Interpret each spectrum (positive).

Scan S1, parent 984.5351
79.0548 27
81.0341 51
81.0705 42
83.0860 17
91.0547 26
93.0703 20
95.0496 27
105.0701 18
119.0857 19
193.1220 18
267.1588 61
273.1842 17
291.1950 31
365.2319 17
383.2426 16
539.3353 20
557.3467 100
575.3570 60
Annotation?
Fragments with one fitting formula: 119.0857 C9H11+, 105.0701 C8H9+, 95.0496 C6H7O+, 93.0703 C7H9+, 91.0547 C7H7+, 83.0860 C6H11+, 81.0705 C6H9+, 81.0341 C5H5O+, 79.0548 C6H7+. Often a marker: 91.0547 (benzyl or tropylium); isomers are possible. Formula: undetermined. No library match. CE 27.5.

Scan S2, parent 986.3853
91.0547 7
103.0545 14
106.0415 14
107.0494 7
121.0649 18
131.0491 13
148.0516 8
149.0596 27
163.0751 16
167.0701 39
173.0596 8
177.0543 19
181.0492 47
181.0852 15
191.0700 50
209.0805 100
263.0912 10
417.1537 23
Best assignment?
Likely formula C45H60O23 ([M+NH4]+, ion C45H64NO23+). Class: Lignan glycosides. CE 27.5.
Peak assignments: 91.0547 C7H7+; 103.0545 C8H7+; 106.0415 C7H6O+•; 107.0494 C7H7O+; 121.0649 C8H9O+; 131.0491 C9H7O+; 149.0596 C9H9O2+; 163.0751 C10H11O2+; 167.0701 C9H11O3+; 173.0596 C11H9O2+; 177.0543 C10H9O3+; 181.0492 C9H9O4+; 181.0852 C10H13O3+; 191.0700 C11H11O3+; 209.0805 C11H13O4+; 263.0912 C14H15O5+; 417.1537 C22H25O8+

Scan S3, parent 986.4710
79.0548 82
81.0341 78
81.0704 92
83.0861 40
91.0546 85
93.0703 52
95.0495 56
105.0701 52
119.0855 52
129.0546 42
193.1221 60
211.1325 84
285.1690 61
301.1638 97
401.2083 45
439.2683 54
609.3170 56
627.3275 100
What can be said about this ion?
Fragments with one fitting formula: 129.0546 C6H9O3+, 119.0855 C9H11+, 105.0701 C8H9+, 95.0495 C6H7O+, 93.0703 C7H9+, 91.0546 C7H7+, 83.0861 C6H11+, 81.0704 C6H9+, 81.0341 C5H5O+, 79.0548 C6H7+. Often a marker: 91.0546 (benzyl or tropylium); isomers are possible. Formula: undetermined. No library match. CE 27.5.

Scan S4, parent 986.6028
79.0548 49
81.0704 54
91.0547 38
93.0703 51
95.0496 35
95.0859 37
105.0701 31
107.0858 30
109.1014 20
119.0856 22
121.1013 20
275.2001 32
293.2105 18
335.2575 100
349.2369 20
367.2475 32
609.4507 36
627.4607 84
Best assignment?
Fragments with one fitting formula: 121.1013 C9H13+, 119.0856 C9H11+, 109.1014 C8H13+, 107.0858 C8H11+, 105.0701 C8H9+, 95.0859 C7H11+, 95.0496 C6H7O+, 93.0703 C7H9+, 91.0547 C7H7+, 81.0704 C6H9+, 79.0548 C6H7+. Often a marker: 91.0547 (benzyl or tropylium); isomers are possible. Formula: undetermined. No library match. CE 27.5.

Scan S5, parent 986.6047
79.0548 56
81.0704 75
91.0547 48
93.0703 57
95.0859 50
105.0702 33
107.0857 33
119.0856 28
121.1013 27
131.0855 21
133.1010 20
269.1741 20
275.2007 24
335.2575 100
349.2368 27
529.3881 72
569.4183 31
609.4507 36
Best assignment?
Fragments with one fitting formula: 133.1010 C10H13+, 131.0855 C10H11+, 121.1013 C9H13+, 119.0856 C9H11+, 107.0857 C8H11+, 105.0702 C8H9+, 95.0859 C7H11+, 93.0703 C7H9+, 91.0547 C7H7+, 81.0704 C6H9+, 79.0548 C6H7+. Often a marker: 91.0547 (benzyl or tropylium); isomers are possible. Formula: undetermined. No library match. CE 27.5.

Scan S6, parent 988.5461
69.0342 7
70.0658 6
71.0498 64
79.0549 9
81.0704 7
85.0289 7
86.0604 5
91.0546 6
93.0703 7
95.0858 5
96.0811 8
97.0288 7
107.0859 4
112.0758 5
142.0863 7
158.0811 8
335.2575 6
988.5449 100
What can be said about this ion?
Fragments with one fitting formula: 142.0863 C7H12NO2+, 112.0758 C6H10NO+, 107.0859 C8H11+, 97.0288 C5H5O2+, 96.0811 C6H10N+, 95.0858 C7H11+, 93.0703 C7H9+, 91.0546 C7H7+, 86.0604 C4H8NO+, 85.0289 C4H5O2+, 81.0704 C6H9+, 79.0549 C6H7+, 71.0498 C4H7O+, 70.0658 C4H8N+, 69.0342 C4H5O+. Formula: undetermined. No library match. CE 27.5.

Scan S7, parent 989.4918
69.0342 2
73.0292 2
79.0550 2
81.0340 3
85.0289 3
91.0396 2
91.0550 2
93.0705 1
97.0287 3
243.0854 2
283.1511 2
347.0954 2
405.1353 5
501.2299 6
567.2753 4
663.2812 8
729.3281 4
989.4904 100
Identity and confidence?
Fragments with one fitting formula: 97.0287 C5H5O2+, 93.0705 C7H9+, 91.0550 C7H7+, 91.0396 C3H7O3+, 85.0289 C4H5O2+, 81.0340 C5H5O+, 79.0550 C6H7+, 73.0292 C3H5O2+, 69.0342 C4H5O+. Often a marker: 91.0550 (benzyl or tropylium); isomers are possible. Formula: undetermined. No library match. CE 27.5.

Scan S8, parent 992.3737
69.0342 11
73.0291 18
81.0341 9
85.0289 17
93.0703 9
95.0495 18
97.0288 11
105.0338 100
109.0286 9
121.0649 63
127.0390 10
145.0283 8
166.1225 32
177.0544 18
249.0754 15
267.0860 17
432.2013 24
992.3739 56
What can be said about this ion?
Fragments with one fitting formula: 127.0390 C6H7O3+, 121.0649 C8H9O+, 109.0286 C6H5O2+, 97.0288 C5H5O2+, 95.0495 C6H7O+, 93.0703 C7H9+, 85.0289 C4H5O2+, 81.0341 C5H5O+, 73.0291 C3H5O2+, 69.0342 C4H5O+. Formula: undetermined. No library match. CE 27.5.

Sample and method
Organism listed for the study: Aconitum carmichaelii
Acquired on: Q Exactive
Data set: Reference metabolome of Aconitum carmichaelii, several tissues, redundant spectra removed
